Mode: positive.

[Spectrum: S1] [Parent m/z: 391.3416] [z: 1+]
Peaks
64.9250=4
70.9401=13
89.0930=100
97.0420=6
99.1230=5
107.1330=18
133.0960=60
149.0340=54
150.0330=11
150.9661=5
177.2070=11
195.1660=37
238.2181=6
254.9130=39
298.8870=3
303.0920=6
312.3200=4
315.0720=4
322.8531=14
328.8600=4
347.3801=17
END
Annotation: Ion formula C22H47O5+; adduct and structure open. A better scan would help confirm this. Some main peaks are unassigned, so the spectrum may be mixed. Retention time: 3.9 min.

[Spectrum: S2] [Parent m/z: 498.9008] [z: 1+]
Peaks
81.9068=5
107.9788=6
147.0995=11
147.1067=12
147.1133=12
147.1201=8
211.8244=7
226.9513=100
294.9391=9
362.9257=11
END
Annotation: Likely inorganic or metal-containing ion. Retention time: 3.9 min.

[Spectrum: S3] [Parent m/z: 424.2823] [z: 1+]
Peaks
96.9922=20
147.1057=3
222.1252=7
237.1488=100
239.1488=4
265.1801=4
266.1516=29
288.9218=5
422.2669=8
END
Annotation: Ranked ion formulas (unconfirmed): C20H43NO6P+, score 0.71. If right, neutral C20H42NO6P, [M+H]+. Under C20H43NO6P+: fragments: 266.1516 C11H25NO4P+, 222.1252 C9H21NO3P+, 96.9922 C4HO3+. Retention time: 3.9 min.

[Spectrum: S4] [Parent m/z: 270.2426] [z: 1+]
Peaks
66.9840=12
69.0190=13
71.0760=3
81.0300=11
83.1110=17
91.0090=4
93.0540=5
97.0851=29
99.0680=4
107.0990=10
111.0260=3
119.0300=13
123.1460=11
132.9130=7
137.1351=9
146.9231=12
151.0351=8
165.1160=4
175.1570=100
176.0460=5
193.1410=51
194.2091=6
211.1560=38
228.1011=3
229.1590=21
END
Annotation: Ion formula C16H32NO2+; adduct and structure open. Some main peaks are unassigned, so the spectrum may be mixed. Retention time: 3.9 min.

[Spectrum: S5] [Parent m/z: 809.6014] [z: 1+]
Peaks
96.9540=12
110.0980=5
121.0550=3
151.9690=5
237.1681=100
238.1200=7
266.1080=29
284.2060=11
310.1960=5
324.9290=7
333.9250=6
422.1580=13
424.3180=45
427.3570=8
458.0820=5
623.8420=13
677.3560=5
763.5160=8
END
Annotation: Best ion formula, uncertain: C42H86N2O10P+. Retention time: 4.0 min.

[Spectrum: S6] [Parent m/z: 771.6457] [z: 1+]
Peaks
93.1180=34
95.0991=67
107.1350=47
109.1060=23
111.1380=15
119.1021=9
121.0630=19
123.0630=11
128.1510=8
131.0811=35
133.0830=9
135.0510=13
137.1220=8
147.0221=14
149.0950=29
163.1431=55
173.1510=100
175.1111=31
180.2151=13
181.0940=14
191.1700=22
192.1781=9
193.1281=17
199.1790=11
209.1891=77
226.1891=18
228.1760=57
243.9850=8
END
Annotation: Small ions: 131.0811 C5H11N2O2+. Retention time: 4.0 min.

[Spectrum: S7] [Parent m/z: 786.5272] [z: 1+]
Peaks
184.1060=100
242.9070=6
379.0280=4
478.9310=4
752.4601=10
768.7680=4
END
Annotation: Best ion formula, uncertain: C42H77NO10P+. Some main peaks are unassigned, so the spectrum may be mixed. Retention time: 3.8 min.

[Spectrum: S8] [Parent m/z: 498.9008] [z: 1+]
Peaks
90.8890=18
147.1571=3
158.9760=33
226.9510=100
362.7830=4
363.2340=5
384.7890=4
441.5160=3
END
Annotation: Likely inorganic or metal-containing ion. Retention time: 3.9 min.

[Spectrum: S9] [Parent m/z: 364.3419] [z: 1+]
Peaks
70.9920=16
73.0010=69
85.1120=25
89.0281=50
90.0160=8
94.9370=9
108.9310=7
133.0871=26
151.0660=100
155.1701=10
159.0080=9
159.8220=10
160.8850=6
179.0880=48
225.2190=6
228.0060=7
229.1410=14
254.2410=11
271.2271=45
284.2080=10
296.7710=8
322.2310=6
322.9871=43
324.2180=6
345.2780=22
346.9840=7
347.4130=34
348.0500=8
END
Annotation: Ion formula C20H46NO4+; adduct and structure open. A better scan would help confirm this. Some main peaks are unassigned, so the spectrum may be mixed. Retention time: 3.9 min.

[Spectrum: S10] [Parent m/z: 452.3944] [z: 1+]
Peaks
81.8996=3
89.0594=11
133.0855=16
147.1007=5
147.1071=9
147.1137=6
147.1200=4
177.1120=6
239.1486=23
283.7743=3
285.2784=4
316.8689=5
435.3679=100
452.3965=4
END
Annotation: Tentatively CCCCCCCCCCCCCCOCCOCCOCCOCCOCCO or a related isomer (C24H50O6, [M+NH4]+). Class: Organooxygen compounds. Retention time: 3.9 min.
Fragment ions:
  147.1007 = C7H15O3+
  239.1486 = C10H23O6+
  435.3679 = C24H51O6+ (NH3 lost)
  452.3965 = C24H54NO6+ (precursor)
Chance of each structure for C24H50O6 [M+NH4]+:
  CCCCCCCCCCCCCCOCCOCCOCCOCCOCCO: 61%
  not listed: 39%

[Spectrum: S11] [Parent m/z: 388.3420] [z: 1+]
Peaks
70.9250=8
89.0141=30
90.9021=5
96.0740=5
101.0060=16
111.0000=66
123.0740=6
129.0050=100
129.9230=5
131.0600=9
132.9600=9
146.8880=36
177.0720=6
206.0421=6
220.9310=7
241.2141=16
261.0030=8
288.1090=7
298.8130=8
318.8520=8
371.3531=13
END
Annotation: Best ion formula, uncertain: C22H46NO4+. Some main peaks are unassigned, so the spectrum may be mixed. Retention time: 3.9 min.

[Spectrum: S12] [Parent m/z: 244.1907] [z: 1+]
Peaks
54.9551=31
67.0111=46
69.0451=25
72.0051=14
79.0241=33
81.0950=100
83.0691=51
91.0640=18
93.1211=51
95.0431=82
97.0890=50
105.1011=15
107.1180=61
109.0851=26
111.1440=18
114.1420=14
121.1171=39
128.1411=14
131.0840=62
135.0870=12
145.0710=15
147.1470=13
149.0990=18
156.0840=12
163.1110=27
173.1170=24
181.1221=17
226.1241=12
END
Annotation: Ion formula C13H26NO3+; adduct and structure open. A better scan would help confirm this. Some main peaks are unassigned, so the spectrum may be mixed. Retention time: 4.0 min.

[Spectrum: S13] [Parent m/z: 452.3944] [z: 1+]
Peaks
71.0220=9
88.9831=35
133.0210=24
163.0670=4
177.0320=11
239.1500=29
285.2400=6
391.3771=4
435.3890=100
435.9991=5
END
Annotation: Ion formula C24H54NO6+; adduct and structure open. A better scan would help confirm this. Retention time: 3.9 min.

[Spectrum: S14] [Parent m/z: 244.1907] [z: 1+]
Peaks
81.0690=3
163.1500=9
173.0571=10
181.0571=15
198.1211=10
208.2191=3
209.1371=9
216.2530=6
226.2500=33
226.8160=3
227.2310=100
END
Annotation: Ion formula C13H26NO3+; adduct and structure open. A better scan would help confirm this. Some main peaks are unassigned, so the spectrum may be mixed. Retention time: 4.0 min.

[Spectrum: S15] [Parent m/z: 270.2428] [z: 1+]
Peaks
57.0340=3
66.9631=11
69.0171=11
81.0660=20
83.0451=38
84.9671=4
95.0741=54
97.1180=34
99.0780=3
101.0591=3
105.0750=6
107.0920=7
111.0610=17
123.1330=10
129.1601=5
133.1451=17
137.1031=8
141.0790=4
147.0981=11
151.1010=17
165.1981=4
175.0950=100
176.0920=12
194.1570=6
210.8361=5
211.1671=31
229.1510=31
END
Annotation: Best ion formula, uncertain: C16H32NO2+. A better scan would help confirm this. Some main peaks are unassigned, so the spectrum may be mixed. Retention time: 4.0 min.

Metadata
Species: Komagataella phaffii
Acquired on: Orbitrap ID-X
Sample: method: reverse phase, positive mode, MSn (MS3) on Orbitrap ID-X; material: yeast cells
Project: Komagataella phaffii lipids RP IDX
Tags: yeast, RP, lipids
MassIVE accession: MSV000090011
